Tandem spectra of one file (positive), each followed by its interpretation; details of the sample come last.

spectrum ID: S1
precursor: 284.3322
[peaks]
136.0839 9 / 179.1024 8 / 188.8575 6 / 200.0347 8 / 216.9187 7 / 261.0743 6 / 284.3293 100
Ion formula probably C19H42N+. This scan alone may not settle the call. RT = 6.2 min

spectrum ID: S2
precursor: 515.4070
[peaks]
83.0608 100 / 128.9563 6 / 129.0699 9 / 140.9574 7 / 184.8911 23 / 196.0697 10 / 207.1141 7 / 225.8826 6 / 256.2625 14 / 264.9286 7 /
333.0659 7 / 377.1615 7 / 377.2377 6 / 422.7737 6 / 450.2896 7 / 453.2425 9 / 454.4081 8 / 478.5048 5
Low-mass fragments fit 129.0699 C10H9+, 83.0608 C4H7N2+. RT = 6.7 min

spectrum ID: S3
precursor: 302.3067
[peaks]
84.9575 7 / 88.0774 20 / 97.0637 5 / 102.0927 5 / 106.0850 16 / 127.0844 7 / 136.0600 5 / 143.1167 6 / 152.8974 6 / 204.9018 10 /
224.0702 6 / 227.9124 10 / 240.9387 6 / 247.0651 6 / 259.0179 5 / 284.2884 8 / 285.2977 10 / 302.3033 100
Composition C18H40NO2+; not identified further. This scan alone may not settle the call. RT = 5.1 min

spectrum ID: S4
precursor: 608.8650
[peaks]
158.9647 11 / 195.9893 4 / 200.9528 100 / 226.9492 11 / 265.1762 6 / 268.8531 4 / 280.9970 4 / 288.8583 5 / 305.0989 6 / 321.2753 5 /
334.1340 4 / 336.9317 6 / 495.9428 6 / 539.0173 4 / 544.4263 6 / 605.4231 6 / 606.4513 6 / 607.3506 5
Likely inorganic or metal-containing ion. This scan alone may not settle the call. RT = 6.8 min

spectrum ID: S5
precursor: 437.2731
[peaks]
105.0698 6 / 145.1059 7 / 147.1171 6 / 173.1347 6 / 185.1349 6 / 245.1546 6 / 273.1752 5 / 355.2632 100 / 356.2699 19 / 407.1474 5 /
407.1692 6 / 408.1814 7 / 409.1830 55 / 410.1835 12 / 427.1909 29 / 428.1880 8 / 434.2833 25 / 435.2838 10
Ion formula probably C25H41O4S+. This scan alone may not settle the call. Much of the strong signal is not assigned to this ion. RT = 4.9 min

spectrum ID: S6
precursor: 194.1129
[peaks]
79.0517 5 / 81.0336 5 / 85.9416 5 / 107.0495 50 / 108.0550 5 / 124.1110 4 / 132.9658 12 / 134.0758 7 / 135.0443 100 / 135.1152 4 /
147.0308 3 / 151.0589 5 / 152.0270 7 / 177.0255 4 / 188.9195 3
No annotation. RT = 5.4 min

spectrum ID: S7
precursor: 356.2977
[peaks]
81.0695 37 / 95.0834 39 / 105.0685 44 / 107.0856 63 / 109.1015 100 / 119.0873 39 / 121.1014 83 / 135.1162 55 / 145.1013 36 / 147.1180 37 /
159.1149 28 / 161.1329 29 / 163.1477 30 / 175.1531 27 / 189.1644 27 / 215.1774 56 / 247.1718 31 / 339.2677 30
Low-mass fragments fit 145.1013 C11H13+, 135.1162 C10H15+, 121.1014 C9H13+, 109.1015 C8H13+, 107.0856 C8H11+, 81.0695 C6H9+. Tentative formulas, best first: C21H42NOS+, score 0.29. RT = 6.1 min

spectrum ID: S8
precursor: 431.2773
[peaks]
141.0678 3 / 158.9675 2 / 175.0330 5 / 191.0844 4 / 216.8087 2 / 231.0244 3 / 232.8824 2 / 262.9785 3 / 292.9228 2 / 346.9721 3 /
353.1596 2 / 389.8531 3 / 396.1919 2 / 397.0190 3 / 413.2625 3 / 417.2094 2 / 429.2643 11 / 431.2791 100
Composition C24H40NaO5+; not identified further. This scan alone may not settle the call. RT = 4.8 min

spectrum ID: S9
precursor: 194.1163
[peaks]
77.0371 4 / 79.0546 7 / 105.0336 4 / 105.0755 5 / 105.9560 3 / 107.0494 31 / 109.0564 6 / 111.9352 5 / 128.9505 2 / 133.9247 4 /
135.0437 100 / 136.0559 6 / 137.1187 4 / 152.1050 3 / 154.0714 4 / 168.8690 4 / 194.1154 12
Composition C11H16NO2+; not identified further. This scan alone may not settle the call. RT = 5.3 min.
Annotated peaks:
- m/z 194.1154 C11H16NO2+ (precursor)
- m/z 135.0437 C8H7O2+ (loss of C3H9N)
- m/z 107.0494 C7H7O+ (loss of C4H9NO)
- m/z 105.0336 C7H5O+ (loss of C4H11NO)
- m/z 79.0546 C6H7+ (loss of C5H9NO2)

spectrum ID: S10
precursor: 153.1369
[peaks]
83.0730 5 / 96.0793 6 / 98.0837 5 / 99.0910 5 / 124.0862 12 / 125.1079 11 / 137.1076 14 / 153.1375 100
Ion formula probably C9H17N2+. RT = 6.4 min.
Annotated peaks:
- m/z 153.1375 C9H17N2+ (precursor)
- m/z 137.1076 C8H13N2+ (loss of CH4)
- m/z 125.1079 C7H13N2+ (loss of C2H4)
- m/z 99.0910 C5H11N2+ (loss of C4H6)

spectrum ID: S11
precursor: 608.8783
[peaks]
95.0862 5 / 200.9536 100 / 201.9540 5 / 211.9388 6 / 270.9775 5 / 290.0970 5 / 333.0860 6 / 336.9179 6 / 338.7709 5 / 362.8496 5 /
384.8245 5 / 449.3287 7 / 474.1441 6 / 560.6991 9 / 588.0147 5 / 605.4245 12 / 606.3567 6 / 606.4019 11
Likely inorganic or metal-containing ion. This scan alone may not settle the call. RT = 6.7 min

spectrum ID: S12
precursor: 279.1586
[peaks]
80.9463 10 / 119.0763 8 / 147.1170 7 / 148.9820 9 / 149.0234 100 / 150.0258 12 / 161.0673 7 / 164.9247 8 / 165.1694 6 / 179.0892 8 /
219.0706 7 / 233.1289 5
Ion C16H23O4+, likely [M+H]+ of C16H22O4; structure open. Likely class: Benzene and substituted derivatives. RT = 6.5 min.
Annotated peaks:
- m/z 149.0234 C8H5O3+ (loss of C8H18O)
- m/z 147.1170 C11H15+ (loss of C5H8O4)

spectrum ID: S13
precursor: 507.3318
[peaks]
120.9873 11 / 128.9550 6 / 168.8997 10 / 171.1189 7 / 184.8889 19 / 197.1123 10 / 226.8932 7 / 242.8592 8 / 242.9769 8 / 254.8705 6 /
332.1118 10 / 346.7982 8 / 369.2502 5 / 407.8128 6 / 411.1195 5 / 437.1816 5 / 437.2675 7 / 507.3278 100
Ion formula probably C29H47O7+. This scan alone may not settle the call. RT = 6.6 min

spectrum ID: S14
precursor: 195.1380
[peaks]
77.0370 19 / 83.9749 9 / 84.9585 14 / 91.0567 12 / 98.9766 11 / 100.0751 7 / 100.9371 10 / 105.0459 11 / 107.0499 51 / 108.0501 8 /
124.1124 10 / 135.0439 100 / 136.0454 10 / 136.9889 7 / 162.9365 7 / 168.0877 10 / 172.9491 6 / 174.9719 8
Ion formula probably C12H19O2+. This scan alone may not settle the call. Much of the strong signal is not assigned to this ion. RT = 4.7 min

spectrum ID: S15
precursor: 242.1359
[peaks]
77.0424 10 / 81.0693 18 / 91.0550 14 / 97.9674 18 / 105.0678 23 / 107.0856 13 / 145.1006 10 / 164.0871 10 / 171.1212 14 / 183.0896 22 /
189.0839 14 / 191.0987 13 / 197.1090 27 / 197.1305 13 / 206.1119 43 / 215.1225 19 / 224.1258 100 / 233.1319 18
Neutral losses: H2O to 224.1258. RT = 4.9 min

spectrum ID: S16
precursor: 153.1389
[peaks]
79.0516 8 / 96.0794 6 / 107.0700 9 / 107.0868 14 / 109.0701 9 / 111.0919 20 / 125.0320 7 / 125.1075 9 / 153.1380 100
Composition C9H17N2+; not identified further. RT = 6.4 min

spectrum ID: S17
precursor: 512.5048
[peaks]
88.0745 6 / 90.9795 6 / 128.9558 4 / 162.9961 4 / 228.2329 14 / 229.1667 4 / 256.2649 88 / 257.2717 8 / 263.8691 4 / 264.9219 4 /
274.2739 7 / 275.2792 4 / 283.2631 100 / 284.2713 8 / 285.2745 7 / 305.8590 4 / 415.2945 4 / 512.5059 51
Composition C32H66NO3+; not identified further. This scan alone may not settle the call. RT = 6.8 min.
Annotated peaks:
- m/z 512.5059 C32H66NO3+ (precursor)
- m/z 283.2631 C18H35O2+
- m/z 274.2739 C16H36NO2+
- m/z 228.2329 C14H30NO+

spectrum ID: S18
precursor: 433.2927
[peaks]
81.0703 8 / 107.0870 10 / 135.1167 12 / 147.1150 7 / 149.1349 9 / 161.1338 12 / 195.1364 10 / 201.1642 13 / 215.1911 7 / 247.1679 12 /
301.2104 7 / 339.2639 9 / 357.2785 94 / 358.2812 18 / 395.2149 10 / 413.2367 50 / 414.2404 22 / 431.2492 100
Composition C24H42NaO5+; not identified further. This ion alone may not settle the call. RT = 6.0 min

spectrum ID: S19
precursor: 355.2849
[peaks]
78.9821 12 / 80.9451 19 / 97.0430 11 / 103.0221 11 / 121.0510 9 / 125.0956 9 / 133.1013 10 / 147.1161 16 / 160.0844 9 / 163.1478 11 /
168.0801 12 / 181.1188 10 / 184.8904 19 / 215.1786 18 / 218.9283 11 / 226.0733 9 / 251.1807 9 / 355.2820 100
Ion formula probably C21H39O4+. This scan alone may not settle the call. RT = 6.7 min

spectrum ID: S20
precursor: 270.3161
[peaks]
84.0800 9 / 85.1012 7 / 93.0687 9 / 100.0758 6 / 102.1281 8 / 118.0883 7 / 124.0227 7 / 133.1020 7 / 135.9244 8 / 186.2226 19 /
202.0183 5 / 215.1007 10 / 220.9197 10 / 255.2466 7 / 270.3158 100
Ion formula probably C18H40N+. RT = 6.2 min

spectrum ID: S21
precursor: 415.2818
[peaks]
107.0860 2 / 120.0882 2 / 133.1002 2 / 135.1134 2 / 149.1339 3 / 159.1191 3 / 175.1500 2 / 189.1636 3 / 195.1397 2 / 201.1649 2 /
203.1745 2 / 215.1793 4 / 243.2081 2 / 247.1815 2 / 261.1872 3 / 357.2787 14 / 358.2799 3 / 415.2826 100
[M+Na]+ of C24H40O4; a weak lead is ChenoDeoxyCholic acid, CC(CCC(=O)O)C1CCC2C3C(O)CC4CC(O)CCC4(C)C3CCC12C or something close to it. Likely class: Steroids and steroid derivatives. RT = 5.9 min.
Annotated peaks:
- m/z 415.2826 C24H40NaO4+ (precursor)
- m/z 357.2787 C24H37O2+ (loss of H3NaO2)
- m/z 215.1793 C16H23+
- m/z 189.1636 C14H21+
- m/z 133.1002 C10H13+
- m/z 107.0860 C8H11+
Structure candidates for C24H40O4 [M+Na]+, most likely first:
- Hyodeoxycholic acid, CC(CCC(=O)O)C1CCC2C3CC(O)C4CC(O)CCC4(C)C3CCC12C (0.28)
- Deoxycholic acid, CC(CCC(=O)O)C1CCC2C3CCC4CC(O)CCC4(C)C3CC(O)C12C (0.09)
- ChenoDeoxyCholic acid, CC(CCC(=O)O)C1CCC2C3C(O)CC4CC(O)CCC4(C)C3CCC12C (0.05)
- CC(CCC(=O)O)C1CCC2C3CCC4CC(O)CCC4(C)C3C(O)CC12C (0.04)
- 1beta,3alpha-Dihydroxy-5beta-cholan-24-oic Acid, CC(CCC(=O)O)C1CCC2C3CCC4CC(O)CC(O)C4(C)C3CCC12C (0.03)
- other (0.51)

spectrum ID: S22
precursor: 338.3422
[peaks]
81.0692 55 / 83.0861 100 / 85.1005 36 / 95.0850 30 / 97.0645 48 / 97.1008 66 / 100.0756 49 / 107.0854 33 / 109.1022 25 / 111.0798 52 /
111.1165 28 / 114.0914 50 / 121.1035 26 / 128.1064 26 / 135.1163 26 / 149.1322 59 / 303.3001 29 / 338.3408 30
Ion C22H44NO+, likely [M+H]+ of C22H43NO; structure open. Likely class: Fatty Acyls. RT = 6.4 min.
Annotated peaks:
- m/z 338.3408 C22H44NO+ (precursor)
- m/z 149.1322 C11H17+ (loss of C11H27NO)
- m/z 135.1163 C10H15+
- m/z 128.1064 C7H14NO+
- m/z 114.0914 C6H12NO+
- m/z 111.1165 C8H15+
- m/z 111.0798 C7H11O+
- m/z 107.0854 C8H11+
- m/z 100.0756 C5H10NO+
- m/z 97.1008 C7H13+
- m/z 97.0645 C6H9O+
- m/z 95.0850 C7H11+
- m/z 85.1005 C6H13+
- m/z 83.0861 C6H11+
- m/z 81.0692 C6H9+

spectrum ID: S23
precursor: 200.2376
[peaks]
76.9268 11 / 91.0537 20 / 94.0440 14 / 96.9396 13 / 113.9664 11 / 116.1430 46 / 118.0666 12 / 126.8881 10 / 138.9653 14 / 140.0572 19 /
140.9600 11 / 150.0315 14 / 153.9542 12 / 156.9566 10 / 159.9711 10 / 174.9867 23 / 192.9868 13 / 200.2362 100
Ion formula probably C13H30N+. Much of the strong signal is not assigned to this ion. RT = 3.8 min

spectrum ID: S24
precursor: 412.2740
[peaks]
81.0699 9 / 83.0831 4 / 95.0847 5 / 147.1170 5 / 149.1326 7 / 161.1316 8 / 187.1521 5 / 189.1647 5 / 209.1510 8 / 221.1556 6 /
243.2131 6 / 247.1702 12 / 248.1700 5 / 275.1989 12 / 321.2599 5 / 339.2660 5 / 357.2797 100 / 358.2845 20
Low-mass fragments fit 161.1316 C12H17+, 149.1326 C11H17+, 81.0699 C6H9+. RT = 6.0 min

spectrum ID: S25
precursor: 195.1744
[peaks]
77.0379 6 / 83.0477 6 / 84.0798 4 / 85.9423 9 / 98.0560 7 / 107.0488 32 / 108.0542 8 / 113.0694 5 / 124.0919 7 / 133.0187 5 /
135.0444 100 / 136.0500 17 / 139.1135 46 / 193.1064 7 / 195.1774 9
Composition C13H23O+; not identified further. This scan alone may not settle the call. Much of the strong signal is not assigned to this ion. RT = 6.2 min

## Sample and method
Species: Clostridium symbiosum
MS platform: maXis
Preparation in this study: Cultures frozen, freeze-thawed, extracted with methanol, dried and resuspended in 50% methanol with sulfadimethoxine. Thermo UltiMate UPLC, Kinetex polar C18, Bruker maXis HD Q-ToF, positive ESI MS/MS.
Extract: methanol
Method: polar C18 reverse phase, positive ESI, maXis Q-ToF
Strain: Clostridium symbiosum WAL_14673
Material: bacterial culture
Medium: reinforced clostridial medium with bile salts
Time: 72 h anaerobic incubation
Study: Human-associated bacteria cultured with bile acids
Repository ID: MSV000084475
